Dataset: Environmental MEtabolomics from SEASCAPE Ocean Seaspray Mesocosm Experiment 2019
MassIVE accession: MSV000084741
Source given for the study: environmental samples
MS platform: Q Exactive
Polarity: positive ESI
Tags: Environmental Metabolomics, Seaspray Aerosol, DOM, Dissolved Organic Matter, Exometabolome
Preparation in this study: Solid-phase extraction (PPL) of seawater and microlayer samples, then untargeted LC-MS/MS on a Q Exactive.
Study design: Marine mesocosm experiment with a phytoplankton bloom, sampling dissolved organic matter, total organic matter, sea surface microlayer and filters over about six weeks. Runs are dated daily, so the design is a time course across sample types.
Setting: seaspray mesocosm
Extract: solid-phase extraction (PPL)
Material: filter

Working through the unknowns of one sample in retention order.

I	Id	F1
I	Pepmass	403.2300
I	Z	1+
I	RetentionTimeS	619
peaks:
(331.2093,100) C15H32NaO6+ (loss of C3H4O2)
(403.2304,66) C18H36NaO8+ (precursor)
(332.2127,15)
(273.1675,1)
Result: Likely formula C18H36O8 ([M+Na]+, ion C18H36NaO8+). Confidence 0.85.
Chance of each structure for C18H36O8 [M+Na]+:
- CC(O)COC(C)COC(C)COC(C)COC(C)COCCC(=O)O, p=30%
- CCC(C)COCCOCCOCCOCCOCCOCCC(=O)O, p=12%
- CC(O)COC(C)COC(C)COC(C)COC(C)COC(C)C(=O)O (in silico), p=3%
- other, p=55%

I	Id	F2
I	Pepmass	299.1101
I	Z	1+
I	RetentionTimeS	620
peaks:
(299.1099,100) C12H20NaO7+ (precursor)
(211.0574,15) C8H12NaO5+ (loss of C4H8O2)
(271.0787,10) C10H16NaO7+ (loss of C2H4)
(225.0733,8) C9H14NaO5+ (loss of C3H6O2)
(257.1271,2)
(179.0301,1)
(239.1418,1)
(251.8226,1)
(52.9259,1)
(240.0265,1)
(141.1127,1)
(152.0918,1)
(166.9478,1)
(141.1519,1)
(257.9835,1)
(73.9105,1)
(159.9123,1)
(119.8806,1)
(83.1111,1)
(93.9204,1)
(106.0446,1)
(169.1801,1)
(180.2100,1)
(72.0898,1)
(54.9118,1)
Result: [M+Na]+ of C12H20O7; best candidate, uncertain: Triethyl citrate, CCOC(=O)CC(O)(CC(=O)OCC)C(=O)OCC. A better scan would help confirm this. Confidence 0.57.
Chance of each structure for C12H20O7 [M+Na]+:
- Triethyl citrate, CCOC(=O)CC(O)(CC(=O)OCC)C(=O)OCC, p=57%
- other, p=43%

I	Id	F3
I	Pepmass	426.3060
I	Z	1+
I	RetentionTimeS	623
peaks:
(131.0702,100) C6H11O3+
(101.0595,42) C5H9O2+
(59.0489,35) C3H7O+
(103.0753,16) C5H11O2+
(83.0490,9) C5H7O+
(117.0913,7) C6H13O2+
(159.1009,7) C8H15O3+
(115.0751,4)
(217.9760,3)
(73.0646,3)
(210.1505,3)
(381.4128,2)
(108.9060,2)
(247.9311,2)
(92.0420,2)
(88.9881,2)
(51.0078,2)
(198.2277,2)
(120.0976,2)
(69.0821,2)
Result: Ion formula probably C20H44NO8+. Confidence 0.67.

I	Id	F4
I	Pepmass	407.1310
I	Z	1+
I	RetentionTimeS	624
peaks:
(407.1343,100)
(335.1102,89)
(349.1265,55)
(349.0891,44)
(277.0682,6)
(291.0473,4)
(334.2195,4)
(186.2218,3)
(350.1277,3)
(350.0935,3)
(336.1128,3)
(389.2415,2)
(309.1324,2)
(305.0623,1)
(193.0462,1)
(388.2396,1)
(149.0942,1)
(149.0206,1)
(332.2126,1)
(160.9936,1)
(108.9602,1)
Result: Candidate ion formulas, none certain: C18H24NaO9+ 0.30. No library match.

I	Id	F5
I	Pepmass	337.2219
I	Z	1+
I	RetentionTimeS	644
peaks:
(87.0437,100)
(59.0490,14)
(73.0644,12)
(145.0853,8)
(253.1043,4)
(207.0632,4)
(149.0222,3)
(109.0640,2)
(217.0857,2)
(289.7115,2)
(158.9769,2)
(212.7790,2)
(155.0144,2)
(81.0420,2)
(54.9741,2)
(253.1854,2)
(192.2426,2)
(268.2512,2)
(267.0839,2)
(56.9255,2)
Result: Candidate ion formulas, none certain: C16H33O7+ 0.73. Top candidate: [M+H]+ of C16H32O7. If C16H33O7+: peaks explained: 145.0853 C7H13O3+, 87.0437 C4H7O2+, 73.0644 C4H9O+, 59.0490 C3H7O+. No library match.

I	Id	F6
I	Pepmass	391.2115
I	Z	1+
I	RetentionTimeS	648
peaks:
(169.0858,100) C9H13O3+
(391.2102,72) C22H31O6+ (precursor)
(151.0752,61) C9H11O2+
(217.1221,43) C14H17O2+
(149.0235,42) C8H5O3+
(95.0487,31) C6H7O+
(373.1967,27)
(123.0802,26) C8H11O+
(355.1895,24) C22H27O4+ (loss of 2 H2O)
(149.0954,22) C10H13O+
(121.0642,22) C8H9O+
(147.0809,19) C10H11O+
(199.1112,19) C14H15O+
(313.1798,17) C20H25O3+ (loss of C2H6O3)
(159.0804,17) C11H11O+
(359.2051,16)
(175.1114,15) C12H15O+
(161.0960,15) C11H13O+
(203.1064,15) C13H15O2+
(125.0596,14) C7H9O2+
(295.1691,14) C20H23O2+ (loss of C2H8O4)
(337.1796,13) C22H25O3+ (loss of 3 H2O)
(97.0645,13) C6H9O+
(235.1321,13) C14H19O3+
(165.0903,12) C10H13O2+
(107.0853,12) C8H11+
(259.1327,11) C16H19O3+
(309.1834,11) C21H25O2+ (loss of CH6O4)
Result: Likely formula C22H30O6 ([M+H]+, ion C22H31O6+). Confidence 0.90.

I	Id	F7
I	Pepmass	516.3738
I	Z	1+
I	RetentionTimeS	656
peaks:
(133.0856,100) C6H13O3+
(75.0437,90) C3H7O2+
(59.0489,43) C3H7O+
(57.0332,39) C3H5O+
(115.0751,29) C6H11O2+
(117.0908,22) C6H13O2+
(191.1273,13) C9H19O4+
(73.0281,12) C3H5O2+
(89.0593,11) C4H9O2+
(91.0385,10) C3H7O3+
(101.0596,9) C5H9O2+
(99.0802,8) C6H11O+
(173.1166,7) C9H17O3+
(97.0640,6) C6H9O+
(103.0747,5) C5H11O2+
(113.0586,4)
(401.1758,4)
(131.0695,3)
(101.0951,3)
(73.0642,3)
(69.0695,3)
(174.8289,2)
(71.0222,2)
(129.1048,2)
(222.9764,2)
(290.0475,2)
(134.9249,2)
(272.0661,2)
Result: Likely formula C24H50O10 ([M+NH4]+, ion C24H54NO10+). Confidence 0.86.

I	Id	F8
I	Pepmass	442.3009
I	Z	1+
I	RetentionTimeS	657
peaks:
(117.0544,100) C5H9O3+
(59.0489,32) C3H7O+
(101.0589,11) C5H9O2+
(117.0903,7) C6H13O2+
(390.6981,5)
(186.1309,5)
(259.9781,5)
(195.8369,5)
(235.8347,5)
(154.8194,5)
(218.8162,4)
(103.0618,4)
(347.3943,4)
(74.0749,4)
Result: Likely formula C20H40O9 ([M+NH4]+, ion C20H44NO9+). A better scan would help confirm this. Confidence 0.71.
Chance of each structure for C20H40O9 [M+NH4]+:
- CCC(C)COCCOCCOCCOCCOCCOCCOCC(=O)OC, p=21%
- COCCOCCOCCOCCOCCOCCOCCC(=O)OC(C)(C)C, p=17%
- CCCCCOCCOCCOCCOCCOCCOCCOCC(=O)OC, p=4%
- other, p=58%

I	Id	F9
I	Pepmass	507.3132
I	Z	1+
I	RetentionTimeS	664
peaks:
(507.3139,100) C23H48NaO10+ (precursor)
(489.3036,83) C23H46NaO9+ (loss of H2O)
(490.3070,20)
(491.3091,1)
Result: Ion formula probably C23H48NaO10+. Another ion of the same compound would help confirm this. Confidence 0.70.

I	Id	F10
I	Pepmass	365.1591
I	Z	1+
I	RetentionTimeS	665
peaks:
(193.0131,100) C9H5O5+
(279.0861,17) C14H15O6+ (loss of C5H10O)
(69.0697,12) C5H9+
(211.0243,6) C9H7O6+
(365.1585,4) C19H25O7+ (precursor)
(87.0799,3)
(193.0474,3)
(243.0647,3)
(261.0734,2)
(177.0175,2)
(231.0997,2)
(145.1003,1)
(233.0793,1)
(207.1351,1)
(149.0232,1)
(172.9687,1)
(74.0699,1)
(101.0745,1)
(68.0783,1)
(79.0706,1)
(175.9287,1)
(235.8101,1)
(99.9919,1)
(73.0941,1)
(233.9133,1)
(66.9534,1)
Result: Ion formula probably C19H25O7+. Confidence 0.83.

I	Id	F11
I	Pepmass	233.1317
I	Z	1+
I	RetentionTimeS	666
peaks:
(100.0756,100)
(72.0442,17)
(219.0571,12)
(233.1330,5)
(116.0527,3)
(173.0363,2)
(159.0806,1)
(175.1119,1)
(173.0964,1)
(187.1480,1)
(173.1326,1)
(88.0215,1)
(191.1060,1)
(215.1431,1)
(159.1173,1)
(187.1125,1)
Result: Candidate ion formulas, none certain: C10H21N2O2S+ 0.52. Top candidate: [M+H]+ of C10H20N2O2S. If C10H21N2O2S+: assigned ions: 100.0756 C5H10NO+, 72.0442 C3H6NO+. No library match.

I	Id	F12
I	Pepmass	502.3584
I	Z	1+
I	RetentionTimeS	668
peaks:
(101.0595,100) C5H9O2+
(83.0489,18) C5H7O+
(159.1015,11) C8H15O3+
(59.0490,6) C3H7O+
(73.0645,5) C4H9O+
(115.0752,4) C6H11O2+
(117.0908,4) C6H13O2+
(71.0489,4) C4H7O+
(141.0909,4)
(102.0626,4)
(217.1439,3)
(55.0540,3)
(117.0546,2)
(97.0644,1)
(429.2831,1)
(99.0433,1)
(84.0520,1)
Result: Ion formula probably C23H52NO10+. Confidence 0.72.

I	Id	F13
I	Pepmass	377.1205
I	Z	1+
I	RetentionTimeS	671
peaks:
(377.1209,100) C17H22NaO8+ (precursor)
(319.1153,11) C15H20NaO6+ (loss of C2H2O2)
(291.0479,4) C12H12NaO7+ (loss of C5H10O)
(279.1230,3) C15H19O5+ (loss of C2H3NaO3)
(320.1193,2)
(292.0494,1)
(149.0226,1) C8H5O3+
Result: Ion formula probably C17H22NaO8+. Confidence 0.58.

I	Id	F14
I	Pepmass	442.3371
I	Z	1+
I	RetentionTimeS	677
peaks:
(59.0489,100) C3H7O+
(117.0909,56) C6H13O2+
(175.1328,11) C9H19O3+
(115.0751,8) C6H11O2+
(57.0334,8) C3H5O+
(99.0800,5) C6H11O+
(101.0958,3)
(51.9363,2)
(93.8855,2)
(135.1013,2)
(162.9002,2)
(260.8715,2)
(121.9505,2)
(68.0270,2)
(193.0503,2)
(141.1514,2)
(349.1115,2)
(59.9013,2)
Result: Likely PPG (7), CC(O)COC(C)COC(C)COC(C)COC(C)COC(C)COC(C)CO (C21H44O8, [M+NH4]+). Likely class: Organooxygen compounds. Confidence 0.85.
Chance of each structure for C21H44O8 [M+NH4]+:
- PPG (7), CC(O)COC(C)COC(C)COC(C)COC(C)COC(C)COC(C)CO, p=85%
- CC(O)COCC(C)OCC(C)OCC(C)OCC(C)OCC(C)OCC(C)O, p=3%
- other, p=12%

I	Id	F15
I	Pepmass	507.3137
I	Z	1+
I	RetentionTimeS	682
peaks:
(507.3135,100) C23H48NaO10+ (precursor)
(489.3032,84) C23H46NaO9+ (loss of H2O)
(490.3066,20)
Result: Ion formula probably C23H48NaO10+. Another ion of the same compound would help confirm this. Confidence 0.70.

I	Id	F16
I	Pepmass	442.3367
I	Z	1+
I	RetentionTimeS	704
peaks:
(59.0489,100) C3H7O+
(117.0907,54) C6H13O2+
(115.0751,12) C6H11O2+
(175.1328,7) C9H19O3+
(101.0594,6) C5H9O2+
(57.0332,6) C3H5O+
(99.0801,5) C6H11O+
(157.1212,3)
(97.0639,2)
(101.0948,2)
(233.1723,2)
(77.0587,2)
(135.0999,2)
(103.0748,2)
(58.9000,2)
(407.1454,1)
(62.9103,1)
(76.0586,1)
(83.0483,1)
(161.9652,1)
(385.8048,1)
(185.8552,1)
(119.8785,1)
Result: Likely PPG (7), CC(O)COC(C)COC(C)COC(C)COC(C)COC(C)COC(C)CO (C21H44O8, [M+NH4]+). Likely class: Organooxygen compounds. Confidence 0.85.
Chance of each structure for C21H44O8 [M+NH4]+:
- PPG (7), CC(O)COC(C)COC(C)COC(C)COC(C)COC(C)COC(C)CO, p=85%
- CC(O)COCC(C)OCC(C)OCC(C)OCC(C)OCC(C)OCC(C)O, p=3%
- other, p=12%

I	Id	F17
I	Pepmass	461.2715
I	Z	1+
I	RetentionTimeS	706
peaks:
(389.2507,100) C18H38NaO7+ (loss of C3H4O2)
(461.2717,55) C21H42NaO9+ (precursor)
(390.2542,18)
(331.2090,1)
Result: Likely formula C21H42O9 ([M+Na]+, ion C21H42NaO9+). Confidence 0.78.
Chance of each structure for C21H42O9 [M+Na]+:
- CC(O)COC(C)COC(C)COC(C)COC(C)COC(C)COCCC(=O)O, p=24%
- CC(O)COC(C)COC(C)COC(C)COC(C)COC(C)COC(C)C(=O)O (in silico), p=11%
- other, p=65%

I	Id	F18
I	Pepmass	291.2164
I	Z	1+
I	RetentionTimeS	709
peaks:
(57.0332,100) C3H5O+
(59.0489,35) C3H7O+
(115.0751,28) C6H11O2+
(99.0801,22) C6H11O+
(81.0696,17) C6H9+
(157.1223,17) C9H17O2+
(97.0644,8) C6H9O+
(75.0437,5) C3H7O2+
(117.0906,3)
(79.0540,3)
(101.0958,3)
(135.0794,2)
(69.0695,2)
(145.1003,2)
(245.1523,2)
(203.1063,2)
(151.0749,2)
(173.0173,1)
(67.9456,1)
(227.1431,1)
(66.0423,1)
(231.1385,1)
(281.7502,1)
(53.0019,1)
(175.1116,1)
(100.1189,1)
(119.0262,1)
(87.0439,1)
Result: Tentatively C=CCOCC(C)OCC(C)OCC(C)OCC(C)O or a related isomer (C15H30O5, [M+H]+). Confidence 0.51.
Chance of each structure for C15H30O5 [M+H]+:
- C=CCOCC(C)OCC(C)OCC(C)OCC(C)O, p=40%
- 2-[2-[2-(2-prop-2-enoxypropoxy)propoxy]propoxy]propan-1-ol, C=CCOC(C)COC(C)COC(C)COC(C)CO, p=18%
- other, p=42%

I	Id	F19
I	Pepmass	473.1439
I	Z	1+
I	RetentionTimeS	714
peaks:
(149.0232,100) C8H5O3+
(385.0917,82) C20H17O8+ (loss of C4H8O2)
(193.0494,69) C10H9O4+
(341.0655,63) C18H13O7+
(359.0760,44) C18H15O8+
(429.1178,39) C22H21O9+ (loss of C2H4O)
(175.0389,17) C10H7O3+
(386.0949,15)
(473.1439,14) C24H25O10+ (precursor)
(342.0687,10)
(430.1212,8)
(360.0794,7)
(150.0266,6)
(194.0527,6)
(219.0649,5) C12H11O4+
(263.0912,4)
(133.0282,4)
(343.0813,3)
(177.0544,2)
(131.0491,2)
(237.0760,2)
(176.0420,2)
(369.0959,1)
Result: Tentatively O=C1OCCOCCOC(=O)c2cccc(c2)C(=O)OCCOCCOC(=O)c2cccc1c2 or a related isomer (C24H24O10, [M+H]+). Likely class: Carboxylic acids and derivatives. Confidence 0.52.
Chance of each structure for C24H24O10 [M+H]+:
- O=C1OCCOCCOC(=O)c2ccc(cc2)C(=O)OCCOCCOC(=O)c2ccc1cc2, p=30%
- O=C1OCCOCCOC(=O)c2cccc(c2)C(=O)OCCOCCOC(=O)c2cccc1c2, p=10%
- O=C1OCCOCCOC(=O)c2ccccc2C(=O)OCCOCCOC(=O)c2ccccc21, p=5%
- other, p=55%
